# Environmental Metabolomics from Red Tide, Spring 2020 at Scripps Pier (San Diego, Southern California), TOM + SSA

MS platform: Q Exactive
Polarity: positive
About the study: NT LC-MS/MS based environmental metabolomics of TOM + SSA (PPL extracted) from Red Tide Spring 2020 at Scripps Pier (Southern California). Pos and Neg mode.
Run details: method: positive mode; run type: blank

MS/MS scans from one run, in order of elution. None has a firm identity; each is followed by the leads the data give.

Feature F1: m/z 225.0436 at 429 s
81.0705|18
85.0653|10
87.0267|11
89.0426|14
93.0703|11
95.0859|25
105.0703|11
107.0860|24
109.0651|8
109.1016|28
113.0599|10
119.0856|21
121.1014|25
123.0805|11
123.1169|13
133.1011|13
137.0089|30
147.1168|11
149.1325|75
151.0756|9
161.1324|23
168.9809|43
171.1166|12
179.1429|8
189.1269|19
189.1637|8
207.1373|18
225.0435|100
Neutral losses: C4H8 to 168.9809. Low-mass fragments fit 113.0599 C6H9O2+, 109.0651 C7H9O+, 105.0703 C8H9+, 93.0703 C7H9+, 85.0653 C5H9O+, 81.0705 C6H9+.

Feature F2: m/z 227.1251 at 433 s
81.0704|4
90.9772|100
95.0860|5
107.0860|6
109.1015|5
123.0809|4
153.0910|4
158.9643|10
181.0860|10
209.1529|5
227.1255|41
Ion formula probably C10H20NaO4+. This spectrum alone may not be enough to confirm it. Much of the strong signal is not assigned to this ion.

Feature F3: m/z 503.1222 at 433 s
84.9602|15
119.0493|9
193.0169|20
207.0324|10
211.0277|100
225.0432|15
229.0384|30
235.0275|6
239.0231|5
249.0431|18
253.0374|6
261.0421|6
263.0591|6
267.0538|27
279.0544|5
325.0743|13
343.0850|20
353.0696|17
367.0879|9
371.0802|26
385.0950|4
Ranked ion formulas (unconfirmed): C21H27O12S+, score 0.26.

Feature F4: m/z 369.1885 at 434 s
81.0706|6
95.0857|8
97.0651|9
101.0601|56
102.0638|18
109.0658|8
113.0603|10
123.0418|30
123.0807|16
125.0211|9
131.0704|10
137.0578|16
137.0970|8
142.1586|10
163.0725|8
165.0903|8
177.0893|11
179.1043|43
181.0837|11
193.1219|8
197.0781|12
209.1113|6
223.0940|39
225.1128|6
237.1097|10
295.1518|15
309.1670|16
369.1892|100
Ion C17H30NaO7+, likely [M+Na]+ of C17H30O7; structure open.
Fragment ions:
- 81.0706 C6H9+
- 95.0857 C7H11+
- 97.0651 C6H9O+
- 101.0601 C5H9O2+
- 109.0658 C7H9O+
- 113.0603 C6H9O2+
- 123.0418 C5H8NaO2+
- 123.0807 C8H11O+
- 125.0211 C4H6NaO3+
- 131.0704 C6H11O3+
- 137.0578 C6H10NaO2+
- 137.0970 C9H13O+
- 163.0725 C8H12NaO2+
- 177.0893 C9H14NaO2+
- 179.1043 C9H16NaO2+
- 181.0837 C8H14NaO3+
- 223.0940 C10H16NaO4+
- 225.1128 C12H17O4+
- 237.1097 C11H18NaO4+
- 295.1518 C14H24NaO5+ (loss of C3H6O2)
- 369.1892 precursor

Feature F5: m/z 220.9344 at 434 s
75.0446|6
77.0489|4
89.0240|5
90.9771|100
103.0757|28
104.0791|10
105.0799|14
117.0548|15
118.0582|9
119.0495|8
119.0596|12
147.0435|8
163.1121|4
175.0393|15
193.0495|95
Unknown.

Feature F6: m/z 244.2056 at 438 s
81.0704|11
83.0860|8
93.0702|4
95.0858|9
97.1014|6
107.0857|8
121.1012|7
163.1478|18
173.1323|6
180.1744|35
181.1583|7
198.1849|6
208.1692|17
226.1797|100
Low-mass fragments fit 121.1012 C9H13+, 107.0857 C8H11+, 97.1014 C7H13+, 95.0858 C7H11+, 83.0860 C6H11+, 81.0704 C6H9+.

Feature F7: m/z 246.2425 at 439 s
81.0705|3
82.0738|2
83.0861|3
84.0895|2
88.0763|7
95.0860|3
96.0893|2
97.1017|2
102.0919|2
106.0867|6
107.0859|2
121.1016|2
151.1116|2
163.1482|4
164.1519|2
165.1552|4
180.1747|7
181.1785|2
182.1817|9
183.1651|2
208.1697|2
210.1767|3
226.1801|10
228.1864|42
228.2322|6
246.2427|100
Ion formula probably C14H32NO2+. A better scan would help confirm this.

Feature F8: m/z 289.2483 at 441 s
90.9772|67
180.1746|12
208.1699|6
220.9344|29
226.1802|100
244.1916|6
Ion formula probably C15H33N2O3+.
Fragment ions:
- 180.1746 C12H22N+
- 208.1699 C13H22NO+ (loss of C2H11NO2)
- 226.1802 C13H24NO2+ (loss of C2H9NO)
- 244.1916 C13H26NO3+ (loss of C2H7N)

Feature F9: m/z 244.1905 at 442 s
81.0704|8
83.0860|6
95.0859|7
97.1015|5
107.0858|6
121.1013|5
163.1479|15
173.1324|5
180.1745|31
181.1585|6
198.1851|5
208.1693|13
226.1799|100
Ion C13H26NO3+, likely [M+H]+ of C13H25NO3; structure open.

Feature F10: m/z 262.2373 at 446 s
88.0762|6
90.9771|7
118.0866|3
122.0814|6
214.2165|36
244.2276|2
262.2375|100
Ion formula probably C14H32NO3+.
Fragment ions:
- 88.0762 C4H10NO+
- 118.0866 C5H12NO2+
- 122.0814 C4H12NO3+
- 214.2165 C13H28NO+ (loss of CH4O2)
- 244.2276 C14H30NO2+ (loss of H2O)
- 262.2375 precursor
Chance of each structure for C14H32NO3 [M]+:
- CCCCCCCCCC[N+](O)(CCO)CCO (in silico), p=0.14
- none of these, p=0.86

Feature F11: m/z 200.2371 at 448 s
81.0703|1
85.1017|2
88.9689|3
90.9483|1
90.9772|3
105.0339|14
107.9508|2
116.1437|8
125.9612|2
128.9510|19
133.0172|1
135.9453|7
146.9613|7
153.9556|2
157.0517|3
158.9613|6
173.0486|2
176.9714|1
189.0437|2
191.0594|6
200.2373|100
Ion formula probably C13H30N+.

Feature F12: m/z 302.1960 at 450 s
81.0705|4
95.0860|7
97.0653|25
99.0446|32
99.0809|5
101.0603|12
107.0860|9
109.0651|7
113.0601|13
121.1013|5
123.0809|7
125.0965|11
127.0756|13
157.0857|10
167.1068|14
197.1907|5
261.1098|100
Ion C15H28NO5+, likely [M+NH4]+ of C15H24O5; structure open.
Fragment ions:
- 81.0705 C6H9+
- 95.0860 C7H11+
- 97.0653 C6H9O+
- 99.0446 C5H7O2+
- 99.0809 C6H11O+
- 101.0603 C5H9O2+
- 107.0860 C8H11+
- 109.0651 C7H9O+
- 113.0601 C6H9O2+
- 121.1013 C9H13+
- 123.0809 C8H11O+
- 125.0965 C8H13O+
- 127.0756 C7H11O2+
- 157.0857 C8H13O3+
- 167.1068 C10H15O2+
- 197.1907 C13H25O+

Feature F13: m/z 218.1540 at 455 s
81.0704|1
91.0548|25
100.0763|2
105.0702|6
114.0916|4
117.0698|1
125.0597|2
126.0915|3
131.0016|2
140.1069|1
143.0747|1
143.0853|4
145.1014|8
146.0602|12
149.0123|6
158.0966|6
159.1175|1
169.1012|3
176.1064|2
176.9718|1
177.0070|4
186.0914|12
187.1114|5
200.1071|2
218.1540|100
Ion C14H20NO+, likely [M+H]+ of C14H19NO; structure open.
Fragment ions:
- 81.0704 C6H9+
- 91.0548 C7H7+
- 100.0763 C5H10NO+
- 105.0702 C8H9+
- 114.0916 C6H12NO+
- 117.0698 C9H9+
- 126.0915 C7H12NO+ (loss of C7H8)
- 140.1069 C8H14NO+ (loss of C6H6)
- 143.0853 C11H11+ (loss of C3H9NO)
- 145.1014 C11H13+ (loss of C3H7NO)
- 146.0602 C9H8NO+ (loss of C5H12)
- 158.0966 C11H12N+ (loss of C3H8O)
- 159.1175 C12H15+ (loss of C2H5NO)
- 169.1012 C13H13+ (loss of CH7NO)
- 218.1540 precursor

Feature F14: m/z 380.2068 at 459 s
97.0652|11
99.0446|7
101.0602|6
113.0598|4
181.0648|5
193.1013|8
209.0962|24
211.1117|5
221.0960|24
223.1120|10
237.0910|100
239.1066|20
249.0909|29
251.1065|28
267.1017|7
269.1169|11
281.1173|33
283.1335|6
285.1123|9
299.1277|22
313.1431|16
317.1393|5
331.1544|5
Ion C20H30NO6+, likely [M+NH4]+ of C20H26O6; structure open.

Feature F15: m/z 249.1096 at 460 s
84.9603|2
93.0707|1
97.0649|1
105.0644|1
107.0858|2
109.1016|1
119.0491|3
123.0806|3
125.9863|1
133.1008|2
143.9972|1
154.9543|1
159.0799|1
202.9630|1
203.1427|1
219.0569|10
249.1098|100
The ion is C12H18NaO4+. This ion alone may not settle the call.

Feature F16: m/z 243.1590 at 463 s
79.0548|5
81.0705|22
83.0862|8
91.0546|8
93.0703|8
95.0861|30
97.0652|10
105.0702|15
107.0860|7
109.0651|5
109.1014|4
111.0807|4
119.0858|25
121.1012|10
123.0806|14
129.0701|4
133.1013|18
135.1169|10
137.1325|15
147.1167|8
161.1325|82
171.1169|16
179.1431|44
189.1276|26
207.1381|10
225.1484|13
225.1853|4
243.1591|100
Tentatively the lipid FA 13:2;O2 (C13H22O4, [M+H]+).
Fragment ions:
- 79.0548 C6H7+
- 81.0705 C6H9+
- 83.0862 C6H11+
- 91.0546 C7H7+
- 93.0703 C7H9+
- 95.0861 C7H11+
- 97.0652 C6H9O+
- 105.0702 C8H9+
- 107.0860 C8H11+
- 109.0651 C7H9O+
- 109.1014 C8H13+
- 111.0807 C7H11O+
- 119.0858 C9H11+
- 121.1012 C9H13+
- 123.0806 C8H11O+
- 129.0701 C10H9+
- 133.1013 C10H13+
- 135.1169 C10H15+
- 137.1325 C10H17+
- 147.1167 C11H15+ (loss of C2H8O4)
- 161.1325 C12H17+ (loss of CH6O4)
- 171.1169 C13H15+ (loss of H8O4)
- 179.1431 C12H19O+ (loss of CH2O2 + H2O)
- 189.1276 C13H17O+ (loss of 3 H2O)
- 207.1381 C13H19O2+ (loss of 2 H2O)
- 225.1484 C13H21O3+ (loss of H2O)
- 243.1591 precursor

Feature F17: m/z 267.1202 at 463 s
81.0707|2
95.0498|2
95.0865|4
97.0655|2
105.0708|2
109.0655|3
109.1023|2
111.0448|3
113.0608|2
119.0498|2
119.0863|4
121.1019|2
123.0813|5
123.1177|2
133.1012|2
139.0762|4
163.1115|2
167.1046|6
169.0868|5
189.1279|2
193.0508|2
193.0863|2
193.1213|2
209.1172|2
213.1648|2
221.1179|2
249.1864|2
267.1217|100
Ion formula probably C12H20NaO5+.
Fragment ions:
- 81.0707 C6H9+
- 95.0498 C6H7O+
- 95.0865 C7H11+
- 97.0655 C6H9O+
- 105.0708 C8H9+
- 109.0655 C7H9O+
- 109.1023 C8H13+
- 111.0448 C6H7O2+
- 113.0608 C6H9O2+
- 119.0498 C8H7O+
- 119.0863 C9H11+
- 121.1019 C9H13+
- 123.0813 C8H11O+
- 123.1177 C9H15+
- 133.1012 C10H13+
- 139.0762 C8H11O2+
- 163.1115 C11H15O+
- 167.1046 C8H16NaO2+
- 169.0868 C9H13O3+ (loss of C3H7NaO2)
- 193.0863 C11H13O3+ (loss of CH7NaO2)
- 193.1213 C10H18NaO2+ (loss of C2H2O3)
- 209.1172 C12H17O3+ (loss of H3NaO2)
- 267.1217 precursor

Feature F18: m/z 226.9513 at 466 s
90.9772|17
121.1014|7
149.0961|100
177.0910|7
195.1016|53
Unknown.

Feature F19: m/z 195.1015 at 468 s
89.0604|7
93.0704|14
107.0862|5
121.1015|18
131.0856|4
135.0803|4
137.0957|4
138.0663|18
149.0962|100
The ion is C11H15O3+. A better scan would help confirm this.
Fragment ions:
- 93.0704 C7H9+
- 107.0862 C8H11+ (loss of C3H4O3)
- 121.1015 C9H13+ (loss of C2H2O3)
- 131.0856 C10H11+ (loss of CH2O2 + H2O)
- 135.0803 C9H11O+ (loss of C2H4O2)
- 137.0957 C9H13O+ (loss of C2H2O2)
- 149.0962 C10H13O+ (loss of CH2O2)
